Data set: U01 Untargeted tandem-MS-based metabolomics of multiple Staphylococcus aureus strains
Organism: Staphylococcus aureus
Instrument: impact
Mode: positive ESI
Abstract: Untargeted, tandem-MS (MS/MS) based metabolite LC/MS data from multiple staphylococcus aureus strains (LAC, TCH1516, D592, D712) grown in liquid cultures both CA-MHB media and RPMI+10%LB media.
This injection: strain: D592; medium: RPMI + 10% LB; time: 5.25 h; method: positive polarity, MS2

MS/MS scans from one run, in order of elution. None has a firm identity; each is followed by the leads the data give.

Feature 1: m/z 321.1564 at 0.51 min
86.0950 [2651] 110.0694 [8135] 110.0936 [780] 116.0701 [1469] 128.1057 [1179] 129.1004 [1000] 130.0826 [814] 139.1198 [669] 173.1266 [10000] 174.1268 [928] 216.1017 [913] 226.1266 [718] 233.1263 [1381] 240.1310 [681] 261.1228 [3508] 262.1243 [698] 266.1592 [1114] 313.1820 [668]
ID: Low-mass fragments fit 174.1268 C12H16N+, 116.0701 C5H10NO2+, 86.0950 C5H12N+. Commonly read as 86.0950 (leucine or isoleucine immonium), though other structures fit. Ranked ion formulas (unconfirmed): C18H22N2NaO2+, score 0.09. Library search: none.

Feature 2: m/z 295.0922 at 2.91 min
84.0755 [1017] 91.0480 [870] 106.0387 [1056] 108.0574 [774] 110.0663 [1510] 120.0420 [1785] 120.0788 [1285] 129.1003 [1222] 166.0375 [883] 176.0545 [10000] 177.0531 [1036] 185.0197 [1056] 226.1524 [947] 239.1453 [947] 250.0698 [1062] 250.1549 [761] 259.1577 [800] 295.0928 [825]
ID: [M+H-H2O]+ of C14H12N6O3; best candidate, uncertain: Pteroic acid, Nc1nc(O)c2nc(CNc3ccc(C(=O)O)cc3)cnc2n1. (p = 0.61).
Peak formulas, by exact mass: 106.0387 = C5H4N3+; 176.0545 = C7H6N5O+; 250.0698 = C13H8N5O+ loss of CH3NO; 295.0928 = precursor
Chance of each structure for C14H12N6O3 [M+H-H2O]+: Pteroic acid, Nc1nc(O)c2nc(CNc3ccc(C(=O)O)cc3)cnc2n1 (61%); none of these (39%)

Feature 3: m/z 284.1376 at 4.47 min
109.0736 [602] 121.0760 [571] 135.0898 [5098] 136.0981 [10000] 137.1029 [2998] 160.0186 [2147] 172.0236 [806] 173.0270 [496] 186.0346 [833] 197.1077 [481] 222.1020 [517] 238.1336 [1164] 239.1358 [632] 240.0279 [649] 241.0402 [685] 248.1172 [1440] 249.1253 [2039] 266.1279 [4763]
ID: Ion formula probably C16H18N3O2+. (p = 0.62).
Peak formulas, by exact mass: 121.0760 = C7H9N2+; 135.0898 = C8H11N2+; 197.1077 = C13H13N2+ loss of C3H5NO2; 222.1020 = C14H12N3+ loss of C2H6O2; 238.1336 = C15H16N3+ loss of CH2O2; 248.1172 = C16H14N3+ loss of 2 H2O; 266.1279 = C16H16N3O+ loss of H2O

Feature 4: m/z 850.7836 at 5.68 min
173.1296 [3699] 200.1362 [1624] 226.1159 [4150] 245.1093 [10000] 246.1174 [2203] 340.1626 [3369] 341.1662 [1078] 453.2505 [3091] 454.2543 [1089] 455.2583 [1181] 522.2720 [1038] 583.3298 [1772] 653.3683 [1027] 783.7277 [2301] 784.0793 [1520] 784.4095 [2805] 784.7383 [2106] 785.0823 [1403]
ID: Ion formula probably C53H104NO6+. Much of the strong signal is not assigned to this ion.

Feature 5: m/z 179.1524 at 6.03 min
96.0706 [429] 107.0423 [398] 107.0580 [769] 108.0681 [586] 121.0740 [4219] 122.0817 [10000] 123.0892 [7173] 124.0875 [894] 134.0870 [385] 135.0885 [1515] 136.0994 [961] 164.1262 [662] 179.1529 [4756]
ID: Neutral losses: C4H8 to 123.0892. No formula scored well. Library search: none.
